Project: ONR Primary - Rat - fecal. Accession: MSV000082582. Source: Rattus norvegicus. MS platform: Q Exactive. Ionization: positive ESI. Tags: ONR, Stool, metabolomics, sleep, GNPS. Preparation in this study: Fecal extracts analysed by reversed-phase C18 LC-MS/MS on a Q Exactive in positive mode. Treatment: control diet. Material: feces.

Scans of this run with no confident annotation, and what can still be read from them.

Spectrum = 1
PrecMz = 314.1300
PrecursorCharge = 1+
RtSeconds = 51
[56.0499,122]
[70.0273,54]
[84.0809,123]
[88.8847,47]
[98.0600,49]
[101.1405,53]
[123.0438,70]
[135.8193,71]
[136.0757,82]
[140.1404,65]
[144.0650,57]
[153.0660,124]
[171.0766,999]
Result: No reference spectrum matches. No formula scored well. Small ions: 171.0766 C7H11N2O3+, 153.0660 C7H9N2O2+, 144.0650 C6H10NO3+, 136.0757 C8H10NO+, 84.0809 C5H10N+, 56.0499 C3H6N+.

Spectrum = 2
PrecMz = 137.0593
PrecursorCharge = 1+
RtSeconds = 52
[56.9652,126]
[67.0545,208] = C5H7+ (loss of C3H2O2)
[79.0541,170] = C6H7+ (loss of C2H2O2)
[81.0701,895] = C6H9+ (loss of C2O2)
[90.9665,157]
[91.0542,775] = C7H7+ (loss of CH2O2)
[93.0697,124] = C7H9+ (loss of CO2)
[96.0439,122]
[109.0649,843] = C7H9O+ (loss of CO)
[110.0601,126]
[111.9684,158]
[114.9706,999]
[119.0491,167] = C8H7O+ (loss of H2O)
[125.1661,109]
[137.0603,382] = C8H9O2+ (precursor)
Result: Composition C8H9O2+; not identified further. (p = 1.00).
Chance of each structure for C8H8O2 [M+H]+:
0.13 Phenylacetic acid, O=C(O)Cc1ccccc1
0.03 5-[(E)-but-2-enylidene]furan-2-one, CC=CC=C1C=CC(=O)O1
0.84 other

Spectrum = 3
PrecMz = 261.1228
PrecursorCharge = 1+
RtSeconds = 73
[55.0548,78] = C4H7+
[63.0262,55]
[82.1001,65]
[84.0807,97] = C5H10N+
[84.9598,66]
[86.0966,269] = C5H12N+
[101.0596,119] = C5H9O2+
[130.0493,62] = C5H8NO3+
[132.1019,135]
[146.0596,76] = C9H8NO+
[153.1536,69]
[161.0707,477] = C9H9N2O+
[188.0692,80]
[232.0739,67]
[237.9068,244]
[245.0058,74]
[261.1229,999] = C14H17N2O3+ (precursor)
Result: Tentative composition C14H17N2O3+. (p = 0.73)

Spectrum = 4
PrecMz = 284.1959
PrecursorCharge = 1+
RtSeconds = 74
[75.1069,58]
[84.0804,54] = C5H10N+
[101.0599,131] = C5H9O2+
[110.0711,792] = C5H8N3+
[136.0756,234] = C8H10NO+
[156.0772,136] = C6H10N3O2+
[159.8057,58]
[184.0789,59]
[238.1904,475] = C13H24N3O+ (loss of CH2O2)
[259.0018,65]
[284.1960,999] = C14H26N3O3+ (precursor)
Result: Likely formula C14H25N3O3 ([M+H]+, ion C14H26N3O3+). Likely class: Carboxylic acids and derivatives. A better scan would help confirm this. (p = 0.86)

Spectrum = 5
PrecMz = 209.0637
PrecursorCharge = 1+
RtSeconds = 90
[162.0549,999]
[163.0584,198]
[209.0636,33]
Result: Likely formula C10H9NO4 ([M+H]+, ion C10H10NO4+). The selected precursor is its M+1 isotope peak. (p = 0.85)

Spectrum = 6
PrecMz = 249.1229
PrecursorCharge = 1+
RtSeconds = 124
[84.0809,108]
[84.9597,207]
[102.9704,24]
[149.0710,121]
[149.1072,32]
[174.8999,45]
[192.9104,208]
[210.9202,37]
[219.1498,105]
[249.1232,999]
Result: Tentative composition C13H17N2O3+. This ion alone may not settle the call.

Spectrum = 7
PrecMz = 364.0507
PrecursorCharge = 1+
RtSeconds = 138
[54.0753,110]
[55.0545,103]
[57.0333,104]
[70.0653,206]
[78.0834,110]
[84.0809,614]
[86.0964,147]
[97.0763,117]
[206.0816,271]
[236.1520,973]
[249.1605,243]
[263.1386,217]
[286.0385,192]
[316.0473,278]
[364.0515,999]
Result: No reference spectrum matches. No formula scored well. Losses from the precursor: CH4S to 316.0473. Small ions: 97.0763 C5H9N2+, 86.0964 C5H12N+, 84.0809 C5H10N+, 70.0653 C4H8N+, 57.0333 C3H5O+, 55.0545 C4H7+. Commonly read as 86.0964 (leucine or isoleucine immonium), 84.0809 (lysine or pipecolate immonium), 70.0653 (proline immonium), though other structures fit.

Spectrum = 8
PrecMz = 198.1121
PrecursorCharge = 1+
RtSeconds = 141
[74.0967,441] = C4H12N+
[83.0494,86] = C5H7O+
[97.0644,77] = C6H9O+
[98.0603,273] = C5H8NO+
[100.0757,143] = C5H10NO+ (loss of C5H6O2)
[110.9787,82]
[115.9636,65]
[134.0965,106] = C9H12N+ (loss of CH2O2 + H2O)
[149.1524,62]
[152.1069,393] = C9H14NO+ (loss of CH2O2)
[180.1021,344] = C10H14NO2+ (loss of H2O)
[181.0763,623]
[194.7932,66]
[198.1128,999] = C10H16NO3+ (precursor)
Result: Composition C10H16NO3+; not identified further. (p = 0.98)

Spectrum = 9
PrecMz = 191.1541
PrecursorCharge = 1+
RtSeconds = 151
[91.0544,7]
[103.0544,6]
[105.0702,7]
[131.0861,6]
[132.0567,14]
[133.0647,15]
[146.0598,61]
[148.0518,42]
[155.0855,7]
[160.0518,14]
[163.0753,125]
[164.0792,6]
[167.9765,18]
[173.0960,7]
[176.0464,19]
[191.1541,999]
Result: Tentative composition C12H19N2+. This ion alone may not settle the call.

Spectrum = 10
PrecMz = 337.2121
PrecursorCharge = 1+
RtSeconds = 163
[55.0547,67] = C4H7+
[70.0652,57] = C4H8N+
[84.0810,213] = C5H10N+
[86.0963,52] = C5H12N+
[130.0856,63] = C6H12NO2+
[134.0964,231] = C9H12N+
[144.1381,115] = C8H18NO+
[160.1121,264] = C11H14N+
[162.0549,71] = C9H8NO2+
[178.0870,60] = C10H12NO2+
[178.1226,999] = C11H16NO+
[208.1329,83] = C12H18NO2+
[255.0320,532]
[297.0413,107]
[315.0509,236]
[337.2115,253] = C18H29N2O4+ (precursor)
Result: Likely formula C18H28N2O4 ([M+H]+, ion C18H29N2O4+). (p = 0.75)

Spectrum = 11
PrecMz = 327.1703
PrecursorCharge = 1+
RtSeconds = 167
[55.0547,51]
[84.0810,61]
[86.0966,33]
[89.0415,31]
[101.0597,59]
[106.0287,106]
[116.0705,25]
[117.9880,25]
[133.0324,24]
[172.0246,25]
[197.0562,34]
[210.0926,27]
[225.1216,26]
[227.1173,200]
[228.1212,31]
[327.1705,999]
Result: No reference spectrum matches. Candidate ion formulas, none certain: C19H23N2O3+ (score 0.44, explains 58%). Small ions: 116.0705 C5H10NO2+, 101.0597 C5H9O2+, 86.0966 C5H12N+, 84.0810 C5H10N+, 55.0547 C4H7+. Commonly read as 86.0966 (leucine or isoleucine immonium), 84.0810 (lysine or pipecolate immonium), though other structures fit.

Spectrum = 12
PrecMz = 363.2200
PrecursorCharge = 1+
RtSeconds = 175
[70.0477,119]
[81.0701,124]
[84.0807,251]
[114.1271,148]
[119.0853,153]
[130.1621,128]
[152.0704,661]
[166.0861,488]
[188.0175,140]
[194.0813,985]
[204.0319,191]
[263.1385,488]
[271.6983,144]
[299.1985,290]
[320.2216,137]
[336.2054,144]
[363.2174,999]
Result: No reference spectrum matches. No formula scored well. Small ions: 152.0704 C8H10NO2+, 119.0853 C9H11+, 114.1271 C7H16N+, 84.0807 C5H10N+, 81.0701 C6H9+. Commonly read as 84.0807 (lysine or pipecolate immonium), though other structures fit.

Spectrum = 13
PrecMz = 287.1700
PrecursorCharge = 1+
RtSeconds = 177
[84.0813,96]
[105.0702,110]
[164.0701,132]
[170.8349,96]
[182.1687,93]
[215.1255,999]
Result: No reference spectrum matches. Candidate ion formulas, none certain: C12H23N4O4+ (score 0.08, explains 77%). Small ions: 84.0813 C5H10N+.

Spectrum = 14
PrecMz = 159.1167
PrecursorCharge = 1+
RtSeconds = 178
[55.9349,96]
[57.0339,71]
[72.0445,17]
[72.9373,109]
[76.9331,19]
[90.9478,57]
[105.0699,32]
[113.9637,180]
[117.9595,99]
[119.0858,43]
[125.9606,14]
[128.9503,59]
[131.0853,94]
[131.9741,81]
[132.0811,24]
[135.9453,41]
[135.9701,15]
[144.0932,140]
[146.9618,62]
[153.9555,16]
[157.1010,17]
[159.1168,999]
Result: Composition C12H15+; not identified further. A better scan would help confirm this.

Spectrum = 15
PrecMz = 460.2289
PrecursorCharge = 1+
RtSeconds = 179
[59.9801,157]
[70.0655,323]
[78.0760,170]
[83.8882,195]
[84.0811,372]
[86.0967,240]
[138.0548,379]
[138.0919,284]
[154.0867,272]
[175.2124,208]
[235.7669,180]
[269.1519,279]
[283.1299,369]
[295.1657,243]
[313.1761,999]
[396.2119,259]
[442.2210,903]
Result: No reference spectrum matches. Candidate ion formulas, none certain: C18H39NO10P+ (score 0.50, explains 72%); C23H35NNaO7+ (score 0.46, explains 78%). Small ions: 154.0867 C8H12NO2+, 138.0919 C8H12NO+, 138.0548 C7H8NO2+, 86.0967 C5H12N+, 84.0811 C5H10N+, 70.0655 C4H8N+. Commonly read as 86.0967 (leucine or isoleucine immonium), 84.0811 (lysine or pipecolate immonium), 70.0655 (proline immonium), though other structures fit.

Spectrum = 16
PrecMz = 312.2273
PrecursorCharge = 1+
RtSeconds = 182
[62.0681,32]
[71.0706,34]
[84.0811,65] = C5H10N+
[84.9599,77]
[95.0604,43] = C5H7N2+
[110.0715,709] = C5H8N3+
[112.0870,84] = C5H10N3+
[149.0600,93] = C9H9O2+
[156.0770,283] = C6H10N3O2+
[167.0529,38]
[192.9102,58]
[248.9002,209]
[266.2231,281] = C15H28N3O+ (loss of CH2O2)
[266.9118,50]
[312.2273,999] = C16H30N3O3+ (precursor)
Result: Likely formula C16H29N3O3 ([M+H]+, ion C16H30N3O3+). Likely class: Carboxylic acids and derivatives. (p = 0.82).
Chance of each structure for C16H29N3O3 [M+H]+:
0.05 O=C(O)C(Cc1cnc[nH]1)NCCCCCCCCCCO (in silico)
0.04 CCCCCCCCCC(O)NC(Cc1cnc[nH]1)C(=O)O (in silico)
0.03 CC(CCCCCCCCO)NC(Cc1cnc[nH]1)C(=O)O (in silico)
0.88 other

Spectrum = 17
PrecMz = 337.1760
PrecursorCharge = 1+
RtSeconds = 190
[84.0810,52] = C5H10N+
[94.8757,37]
[124.0757,66] = C7H10NO+
[136.0759,147] = C8H10NO+
[154.0862,45] = C8H12NO2+
[164.0707,999] = C9H10NO2+
[166.0865,39]
[182.0813,849] = C9H12NO3+
[234.8553,45]
[322.7982,44]
Result: Likely formula C17H24N2O5 ([M+H]+, ion C17H25N2O5+). A better scan would help confirm this. (p = 0.73)

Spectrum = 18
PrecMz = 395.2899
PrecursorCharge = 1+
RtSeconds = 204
[67.0545,100] = C5H7+
[70.0653,166] = C4H8N+
[72.0810,749] = C4H10N+
[93.0701,163] = C7H9+
[98.0600,114] = C5H8NO+
[103.8682,83]
[107.0859,125] = C8H11+
[110.0711,999]
[115.0863,89] = C5H11N2O+
[151.0753,157] = C9H11O2+
[156.0767,502]
[159.1164,103] = C12H15+
[194.1181,98] = C11H16NO2+
[265.0863,112]
[339.9074,110]
[342.2423,196] = C22H32NO2+ (loss of 2 H2O + NH3)
[350.2444,971] = C21H34O4+•
[359.2684,444] = C22H35N2O2+ (loss of 2 H2O)
[360.2558,103]
[377.2347,138]
[377.2785,954] = C22H37N2O3+ (loss of H2O)
[395.2885,459] = C22H39N2O4+ (precursor)
Result: Likely formula C22H38N2O4 ([M+H]+, ion C22H39N2O4+). A better scan would help confirm this. (p = 0.80)

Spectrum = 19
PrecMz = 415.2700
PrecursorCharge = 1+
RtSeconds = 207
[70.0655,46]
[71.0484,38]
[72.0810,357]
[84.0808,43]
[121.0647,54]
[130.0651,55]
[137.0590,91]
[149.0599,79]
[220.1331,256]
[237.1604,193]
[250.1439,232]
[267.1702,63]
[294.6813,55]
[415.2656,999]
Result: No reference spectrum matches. Candidate ion formulas, none certain: C23H35N4O3+ (score 0.44, explains 94%). Small ions: 130.0651 C9H8N+, 121.0647 C8H9O+, 84.0808 C5H10N+, 72.0810 C4H10N+, 70.0655 C4H8N+. Commonly read as 130.0651 (indole methylene), though other structures fit.

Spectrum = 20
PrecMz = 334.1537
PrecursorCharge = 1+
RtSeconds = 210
[55.0400,54]
[74.0441,55]
[85.1156,56]
[130.0648,999] = C9H8N+
[137.0969,84] = C9H13O+
[144.0809,263] = C10H10N+
[188.0704,104] = C11H10NO2+
[210.1120,92]
[251.1784,71]
Result: Tentatively O=C(O)C(Cc1c[nH]c2ccccc12)NCc1c[nH]c2ccccc12 (C20H19N3O2, [M+H]+). Likely class: Indoles and derivatives. (p = 0.65).
Chance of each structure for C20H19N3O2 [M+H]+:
0.65 O=C(O)C(Cc1c[nH]c2ccccc12)NCc1c[nH]c2ccccc12
0.35 other

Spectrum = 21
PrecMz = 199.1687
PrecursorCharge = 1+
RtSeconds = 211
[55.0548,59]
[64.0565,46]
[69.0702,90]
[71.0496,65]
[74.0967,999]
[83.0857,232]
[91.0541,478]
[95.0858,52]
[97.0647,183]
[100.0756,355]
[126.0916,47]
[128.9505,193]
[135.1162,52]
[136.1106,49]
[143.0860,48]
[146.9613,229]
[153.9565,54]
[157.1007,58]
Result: Likely formula C12H22O2 ([M+H]+, ion C12H23O2+). Some main peaks are unassigned, so the spectrum may be mixed.

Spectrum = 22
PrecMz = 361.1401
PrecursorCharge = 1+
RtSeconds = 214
[56.9545,45]
[70.0654,377] = C4H8N+
[77.9625,53]
[112.0870,100]
[228.1017,999] = C14H14NO2+
[246.0793,69]
[315.1337,125] = C17H19N2O4+ (loss of CH2O2)
[349.0747,70]
[361.1385,245] = C18H21N2O6+ (precursor)
Result: Likely formula C18H20N2O6 ([M+H]+, ion C18H21N2O6+). Likely class: Carboxylic acids and derivatives. (p = 0.75)
